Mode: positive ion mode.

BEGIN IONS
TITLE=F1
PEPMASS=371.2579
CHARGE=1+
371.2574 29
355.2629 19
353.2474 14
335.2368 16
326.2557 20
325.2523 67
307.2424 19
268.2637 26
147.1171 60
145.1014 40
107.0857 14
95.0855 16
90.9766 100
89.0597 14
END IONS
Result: Ion formula C24H35O3+; adduct and structure open. Likely class: Steroids and steroid derivatives. It comes off at 4.8 min.
Possible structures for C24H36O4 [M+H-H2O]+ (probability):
  42% 3,12-Diketocholanic acid, CC(CCC(=O)O)C1CCC2C3CCC4CC(=O)CCC4(C)C3CC(=O)C12C
  58% other
Peaks:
  371.2574: C24H35O3+ precursor
  353.2474: C24H33O2+ loss of H2O
  335.2368: C24H31O+ loss of 2 H2O
  325.2523: C23H33O+ loss of CH2O2
  307.2424: C23H31+ loss of CH2O2 + H2O
  147.1171: C11H15+
  145.1014: C11H13+
  107.0857: C8H11+
  95.0855: C7H11+

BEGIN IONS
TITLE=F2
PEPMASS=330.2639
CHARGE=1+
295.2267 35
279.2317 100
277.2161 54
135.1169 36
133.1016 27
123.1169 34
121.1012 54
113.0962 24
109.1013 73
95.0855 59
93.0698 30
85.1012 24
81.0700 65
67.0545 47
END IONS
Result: Ion formula C18H36NO4+; adduct and structure open. It comes off at 4.8 min.
Peaks:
  295.2267: C18H31O3+ loss of H2O + NH3
  277.2161: C18H29O2+ loss of 2 H2O + NH3
  135.1169: C10H15+
  133.1016: C10H13+
  123.1169: C9H15+
  121.1012: C9H13+
  113.0962: C7H13O+
  109.1013: C8H13+
  95.0855: C7H11+
  93.0698: C7H9+
  85.1012: C6H13+
  81.0700: C6H9+
  67.0545: C5H7+

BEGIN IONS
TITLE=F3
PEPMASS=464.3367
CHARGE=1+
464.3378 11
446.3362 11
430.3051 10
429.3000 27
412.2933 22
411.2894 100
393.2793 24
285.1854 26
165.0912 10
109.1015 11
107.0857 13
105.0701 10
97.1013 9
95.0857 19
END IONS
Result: Likely formula C27H42O5 ([M+NH4]+, ion C27H46NO5+). Likely class: Steroids and steroid derivatives. It comes off at 4.8 min.
Peaks:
  464.3378: C27H46NO5+ precursor
  429.3000: C27H41O4+ loss of H2O + NH3
  411.2894: C27H39O3+ loss of 2 H2O + NH3
  393.2793: C27H37O2+ loss of H9NO3
  165.0912: C10H13O2+
  109.1015: C8H13+
  107.0857: C8H11+
  105.0701: C8H9+
  97.1013: C7H13+
  95.0857: C7H11+

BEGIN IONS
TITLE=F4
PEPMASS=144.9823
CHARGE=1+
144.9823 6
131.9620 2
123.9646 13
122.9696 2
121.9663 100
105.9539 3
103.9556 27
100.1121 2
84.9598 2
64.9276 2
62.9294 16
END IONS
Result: Likely inorganic or metal-containing ion. It comes off at 4.8 min.

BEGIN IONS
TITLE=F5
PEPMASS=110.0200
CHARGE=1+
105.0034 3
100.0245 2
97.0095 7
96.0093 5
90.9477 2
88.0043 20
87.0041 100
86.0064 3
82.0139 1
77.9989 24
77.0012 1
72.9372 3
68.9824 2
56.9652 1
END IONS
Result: Probably not a sample metabolite as such: magnesium adduct ion, MgC2H4N3O+. It comes off at 5.1 min.

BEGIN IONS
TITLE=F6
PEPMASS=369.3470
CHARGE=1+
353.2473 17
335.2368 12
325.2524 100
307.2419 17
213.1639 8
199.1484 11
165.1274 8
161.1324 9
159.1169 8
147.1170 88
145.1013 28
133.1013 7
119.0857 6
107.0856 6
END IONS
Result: Ion formula C22H45N2O2+; adduct and structure open. A better scan would help confirm this. Some main peaks are unassigned, so the spectrum may be mixed. It comes off at 4.8 min.

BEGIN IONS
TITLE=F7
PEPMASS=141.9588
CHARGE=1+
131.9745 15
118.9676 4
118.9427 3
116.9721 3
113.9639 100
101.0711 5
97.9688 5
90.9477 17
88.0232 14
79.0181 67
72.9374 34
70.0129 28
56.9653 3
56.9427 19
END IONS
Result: Likely inorganic or metal-containing ion. It comes off at 4.9 min.

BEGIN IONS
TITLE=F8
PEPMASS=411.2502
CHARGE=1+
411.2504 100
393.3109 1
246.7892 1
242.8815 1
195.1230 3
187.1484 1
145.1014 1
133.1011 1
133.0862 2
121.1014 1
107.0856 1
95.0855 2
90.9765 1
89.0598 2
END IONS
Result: Ion formula probably C24H36NaO4+. It comes off at 4.8 min.
Peaks:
  411.2504: C24H36NaO4+ precursor
  187.1484: C14H19+
  145.1014: C11H13+
  133.1011: C10H13+
  121.1014: C9H13+
  107.0856: C8H11+
  95.0855: C7H11+

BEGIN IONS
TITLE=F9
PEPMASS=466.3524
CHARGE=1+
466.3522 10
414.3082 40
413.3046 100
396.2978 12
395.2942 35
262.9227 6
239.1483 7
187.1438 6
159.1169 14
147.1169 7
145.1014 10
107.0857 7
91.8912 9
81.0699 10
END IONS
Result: Likely formula C27H44O5 ([M+NH4]+, ion C27H48NO5+). Likely class: Steroids and steroid derivatives. It comes off at 5.1 min.
Possible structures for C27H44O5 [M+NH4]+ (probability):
  13% 7beta,12alpha-Dihydroxy-3-oxo-5beta-cholestan-26-oic acid, CC(CCCC(C)C1CCC2C3C(O)CC4CC(=O)CCC4(C)C3CC(O)C12C)C(=O)O
  87% other
Peaks:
  466.3522: C27H48NO5+ precursor
  413.3046: C27H41O3+ loss of 2 H2O + NH3
  395.2942: C27H39O2+ loss of H9NO3
  159.1169: C12H15+
  147.1169: C11H15+
  145.1014: C11H13+
  107.0857: C8H11+
  81.0699: C6H9+

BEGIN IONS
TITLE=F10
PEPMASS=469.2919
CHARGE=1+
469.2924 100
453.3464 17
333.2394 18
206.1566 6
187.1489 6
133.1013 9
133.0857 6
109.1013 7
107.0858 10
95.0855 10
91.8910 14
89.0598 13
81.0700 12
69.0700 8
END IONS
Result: Ion formula probably C27H42NaO5+. This ion alone may not settle the call. It comes off at 4.9 min.
Peaks:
  469.2924: C27H42NaO5+ precursor
  333.2394: C19H34NaO3+
  187.1489: C14H19+
  133.1013: C10H13+
  109.1013: C8H13+
  107.0858: C8H11+
  95.0855: C7H11+
  81.0700: C6H9+
  69.0700: C5H9+

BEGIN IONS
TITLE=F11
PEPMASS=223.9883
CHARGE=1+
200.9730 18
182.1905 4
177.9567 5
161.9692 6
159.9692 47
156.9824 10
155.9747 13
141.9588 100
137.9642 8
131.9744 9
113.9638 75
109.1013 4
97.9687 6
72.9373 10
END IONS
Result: Likely inorganic or metal-containing ion. It comes off at 4.7 min.

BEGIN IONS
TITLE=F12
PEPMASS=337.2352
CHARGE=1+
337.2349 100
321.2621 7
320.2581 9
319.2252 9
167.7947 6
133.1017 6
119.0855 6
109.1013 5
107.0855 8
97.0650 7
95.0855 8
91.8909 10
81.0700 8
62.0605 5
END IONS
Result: Likely formula C18H34O4 ([M+Na]+, ion C18H34NaO4+). This ion alone may not settle the call. It comes off at 4.9 min.
Peaks:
  337.2349: C18H34NaO4+ precursor
  319.2252: C18H32NaO3+ loss of H2O
  133.1017: C10H13+
  119.0855: C9H11+
  109.1013: C8H13+
  107.0855: C8H11+
  97.0650: C6H9O+
  95.0855: C7H11+
  81.0700: C6H9+

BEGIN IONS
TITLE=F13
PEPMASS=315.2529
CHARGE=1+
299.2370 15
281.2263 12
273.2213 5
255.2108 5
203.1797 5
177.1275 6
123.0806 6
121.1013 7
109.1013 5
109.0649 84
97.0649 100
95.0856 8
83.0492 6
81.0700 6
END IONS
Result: Ion formula probably C18H35O4+. It comes off at 4.8 min.
Peaks:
  203.1797: C15H23+
  123.0806: C8H11O+
  121.1013: C9H13+
  109.1013: C8H13+
  109.0649: C7H9O+
  97.0649: C6H9O+
  95.0856: C7H11+
  83.0492: C5H7O+
  81.0700: C6H9+

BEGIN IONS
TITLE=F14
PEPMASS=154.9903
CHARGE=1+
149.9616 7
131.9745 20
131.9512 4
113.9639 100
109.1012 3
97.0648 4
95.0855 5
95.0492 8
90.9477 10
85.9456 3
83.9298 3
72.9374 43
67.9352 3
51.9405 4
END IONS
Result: Likely inorganic or metal-containing ion. It comes off at 4.9 min.

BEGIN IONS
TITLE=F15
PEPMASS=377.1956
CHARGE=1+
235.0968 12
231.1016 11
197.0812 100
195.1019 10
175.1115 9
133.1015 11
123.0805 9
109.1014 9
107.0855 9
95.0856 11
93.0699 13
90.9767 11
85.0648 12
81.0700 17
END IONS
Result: Ion formula probably C21H29O6+. It comes off at 5.1 min.
Peaks:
  235.0968: C13H15O4+
  231.1016: C14H15O3+
  197.0812: C10H13O4+
  195.1019: C11H15O3+
  175.1115: C12H15O+
  133.1015: C10H13+
  123.0805: C8H11O+
  109.1014: C8H13+
  107.0855: C8H11+
  95.0856: C7H11+
  93.0699: C7H9+
  85.0648: C5H9O+
  81.0700: C6H9+

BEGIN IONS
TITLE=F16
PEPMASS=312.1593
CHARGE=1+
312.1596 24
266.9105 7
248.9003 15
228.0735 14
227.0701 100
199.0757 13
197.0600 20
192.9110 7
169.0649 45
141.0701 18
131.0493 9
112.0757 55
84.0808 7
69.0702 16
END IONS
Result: Likely Piperettine, O=C(C=CC=CC=Cc1ccc2c(c1)OCO2)N1CCCCC1 (C19H21NO3, [M+H]+). Likely class: Benzodioxoles. It comes off at 5.0 min.
Possible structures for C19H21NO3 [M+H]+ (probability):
  70% Piperettine, O=C(C=CC=CC=Cc1ccc2c(c1)OCO2)N1CCCCC1
  30% other
Peaks:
  312.1596: C19H22NO3+ precursor
  227.0701: C14H11O3+ (*C(=O)C=CC=CC=Cc1ccc2c(c1)OCO2)
  199.0757: C13H11O2+ (*C=CC=CC=Cc1ccc2c(c1)OCO2)
  197.0600: C13H9O2+
  169.0649: C12H9O+
  141.0701: C11H9+
  131.0493: C9H7O+
  112.0757: C6H10NO+ (*C(=O)N1CCCCC1)
  84.0808: C5H10N+ tetrahydropyridinium (piperidine type)
  69.0702: C5H9+

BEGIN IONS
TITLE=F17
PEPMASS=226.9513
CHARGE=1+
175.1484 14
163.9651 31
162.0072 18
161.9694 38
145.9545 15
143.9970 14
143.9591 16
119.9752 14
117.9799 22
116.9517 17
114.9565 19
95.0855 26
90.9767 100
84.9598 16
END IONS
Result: Probably not a sample metabolite as such: salt cluster ion, C3HO4F3Na3+. It comes off at 4.8 min.

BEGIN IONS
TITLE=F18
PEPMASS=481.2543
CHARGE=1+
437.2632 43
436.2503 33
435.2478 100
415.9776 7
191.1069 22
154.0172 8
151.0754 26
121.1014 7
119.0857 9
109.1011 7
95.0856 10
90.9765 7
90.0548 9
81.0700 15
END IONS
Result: Losses from the precursor: CH2O2 to 435.2478. Low-mass fragments fit 121.1014 C9H13+, 119.0857 C9H11+, 109.1011 C8H13+, 95.0856 C7H11+, 90.0548 C3H8NO2+, 81.0700 C6H9+. It comes off at 5.0 min.

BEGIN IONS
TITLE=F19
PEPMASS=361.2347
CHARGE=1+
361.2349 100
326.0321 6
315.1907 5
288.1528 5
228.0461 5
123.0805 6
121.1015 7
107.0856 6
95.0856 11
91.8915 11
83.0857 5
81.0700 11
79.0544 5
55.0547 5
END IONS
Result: Ion formula probably C20H34NaO4+. It comes off at 4.9 min.
Peaks:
  361.2349: C20H34NaO4+ precursor
  123.0805: C8H11O+
  121.1015: C9H13+
  107.0856: C8H11+
  95.0856: C7H11+
  83.0857: C6H11+
  81.0700: C6H9+
  79.0544: C6H7+
  55.0547: C4H7+

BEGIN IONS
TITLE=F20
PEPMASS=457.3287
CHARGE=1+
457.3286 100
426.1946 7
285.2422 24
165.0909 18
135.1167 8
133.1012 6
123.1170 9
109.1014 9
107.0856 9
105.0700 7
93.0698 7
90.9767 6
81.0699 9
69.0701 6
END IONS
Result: Ion formula probably C27H46NaO4+. A better scan would help confirm this. It comes off at 5.0 min.
Peaks:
  457.3286: C27H46NaO4+ precursor
  285.2422: C17H33O3+
  165.0909: C10H13O2+
  135.1167: C10H15+
  133.1012: C10H13+
  123.1170: C9H15+
  109.1014: C8H13+
  107.0856: C8H11+
  105.0700: C8H9+
  93.0698: C7H9+
  81.0699: C6H9+
  69.0701: C5H9+

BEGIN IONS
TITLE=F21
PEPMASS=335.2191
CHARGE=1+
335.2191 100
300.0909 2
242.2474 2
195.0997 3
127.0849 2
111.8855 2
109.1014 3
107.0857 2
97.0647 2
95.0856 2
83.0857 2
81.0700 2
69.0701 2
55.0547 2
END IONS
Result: Ion formula probably C18H32NaO4+. A better scan would help confirm this. It comes off at 4.9 min.
Peaks:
  335.2191: C18H32NaO4+ precursor
  195.0997: C9H16NaO3+
  109.1014: C8H13+
  107.0857: C8H11+
  97.0647: C6H9O+
  95.0856: C7H11+
  83.0857: C6H11+
  81.0700: C6H9+
  69.0701: C5H9+
  55.0547: C4H7+

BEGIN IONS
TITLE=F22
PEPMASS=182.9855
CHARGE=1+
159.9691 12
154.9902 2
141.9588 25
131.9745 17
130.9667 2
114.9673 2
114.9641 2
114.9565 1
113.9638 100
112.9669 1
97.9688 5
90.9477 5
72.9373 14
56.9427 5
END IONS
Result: Likely inorganic or metal-containing ion. It comes off at 4.7 min.

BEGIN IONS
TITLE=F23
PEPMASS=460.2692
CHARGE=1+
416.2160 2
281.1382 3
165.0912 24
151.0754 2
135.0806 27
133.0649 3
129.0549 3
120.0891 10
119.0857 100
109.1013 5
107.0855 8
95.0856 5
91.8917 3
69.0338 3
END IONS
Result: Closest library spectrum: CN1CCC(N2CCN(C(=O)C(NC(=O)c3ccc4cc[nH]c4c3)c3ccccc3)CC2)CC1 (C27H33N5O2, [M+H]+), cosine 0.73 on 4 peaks; too weak to name it. Formula candidates: C26H38NO6+, score 0.61. Under C26H38NO6+: fragment formulas: 165.0912 C10H13O2+, 135.0806 C9H11O+, 119.0857 C9H11+, 109.1013 C8H13+, 107.0855 C8H11+, 95.0856 C7H11+. It comes off at 4.8 min.

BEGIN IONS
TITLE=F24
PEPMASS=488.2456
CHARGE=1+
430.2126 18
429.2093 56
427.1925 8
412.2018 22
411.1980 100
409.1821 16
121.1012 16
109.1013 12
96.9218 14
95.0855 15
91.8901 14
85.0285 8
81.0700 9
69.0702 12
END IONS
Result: Low-mass fragments fit 121.1012 C9H13+, 109.1013 C8H13+, 95.0855 C7H11+, 85.0285 C4H5O2+, 81.0700 C6H9+, 69.0702 C5H9+. It comes off at 5.0 min.

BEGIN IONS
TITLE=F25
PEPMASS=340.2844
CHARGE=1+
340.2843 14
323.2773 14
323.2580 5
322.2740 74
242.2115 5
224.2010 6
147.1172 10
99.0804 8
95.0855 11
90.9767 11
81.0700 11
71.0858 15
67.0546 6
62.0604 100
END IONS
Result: Likely formula C20H37NO3 ([M+H]+, ion C20H38NO3+). It comes off at 5.1 min.
Peaks:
  340.2843: C20H38NO3+ precursor
  323.2580: C20H35O3+ loss of NH3
  322.2740: C20H36NO2+ loss of H2O
  242.2115: C14H28NO2+ loss of C6H10O
  224.2010: C14H26NO+
  147.1172: C11H15+
  99.0804: C6H11O+
  95.0855: C7H11+
  81.0700: C6H9+
  71.0858: C5H11+
  67.0546: C5H7+
  62.0604: C2H8NO+

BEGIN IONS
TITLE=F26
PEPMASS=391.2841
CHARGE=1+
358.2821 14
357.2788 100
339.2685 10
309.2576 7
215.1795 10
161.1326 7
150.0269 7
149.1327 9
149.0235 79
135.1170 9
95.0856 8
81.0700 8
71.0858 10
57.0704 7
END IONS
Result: Ion formula C24H39O4+; adduct and structure open. Possibly formed in the source. It comes off at 5.0 min.

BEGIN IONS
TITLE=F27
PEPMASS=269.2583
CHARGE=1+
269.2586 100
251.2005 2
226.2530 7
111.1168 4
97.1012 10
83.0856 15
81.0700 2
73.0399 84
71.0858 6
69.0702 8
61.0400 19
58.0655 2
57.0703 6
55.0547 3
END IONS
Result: Likely formula C16H32N2O ([M+H]+, ion C16H33N2O+). It comes off at 4.7 min.
Peaks:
  269.2586: C16H33N2O+ precursor
  226.2530: C15H32N+ loss of HNCO
  111.1168: C8H15+
  97.1012: C7H13+
  83.0856: C6H11+
  73.0399: C2H5N2O+
  71.0858: C5H11+
  69.0702: C5H9+
  57.0703: C4H9+

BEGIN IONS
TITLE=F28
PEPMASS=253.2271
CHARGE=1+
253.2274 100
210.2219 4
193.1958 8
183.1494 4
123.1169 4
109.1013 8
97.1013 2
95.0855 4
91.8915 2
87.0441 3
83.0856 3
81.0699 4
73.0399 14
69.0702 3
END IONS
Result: Ion formula probably C15H29N2O+. It comes off at 5.0 min.
Peaks:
  253.2274: C15H29N2O+ precursor
  210.2219: C14H28N+ loss of HNCO
  193.1958: C14H25+ loss of CH4N2O
  183.1494: C10H19N2O+ loss of C5H10
  123.1169: C9H15+
  109.1013: C8H13+
  97.1013: C7H13+
  95.0855: C7H11+
  83.0856: C6H11+
  81.0699: C6H9+
  73.0399: C2H5N2O+
  69.0702: C5H9+

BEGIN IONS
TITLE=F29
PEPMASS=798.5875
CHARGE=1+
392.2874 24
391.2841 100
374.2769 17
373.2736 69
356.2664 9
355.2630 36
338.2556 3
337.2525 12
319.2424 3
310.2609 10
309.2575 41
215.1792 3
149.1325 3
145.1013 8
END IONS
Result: [2M+NH4]+ of C24H38O4; probably 12-Ketolithocholic acid, CC(CCC(=O)O)C1CCC2C3CCC4CC(O)CCC4(C)C3CC(=O)C12C or a near isomer. Likely class: Steroids and steroid derivatives. This ion alone may not settle the call. It comes off at 4.7 min.
Peaks:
  391.2841: C24H39O4+
  373.2736: C24H37O3+
  355.2630: C24H35O2+
  337.2525: C24H33O+
  309.2575: C23H33+
  145.1013: C11H13+

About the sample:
Source: Homo sapiens
Mass spectrometer: Q Exactive
Preparation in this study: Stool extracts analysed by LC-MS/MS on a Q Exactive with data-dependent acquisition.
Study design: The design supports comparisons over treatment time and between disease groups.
Sample: time: week 6; clinical group: Crohn's disease; material: feces
Study: Untargeted Metabolomics Samples UCSD
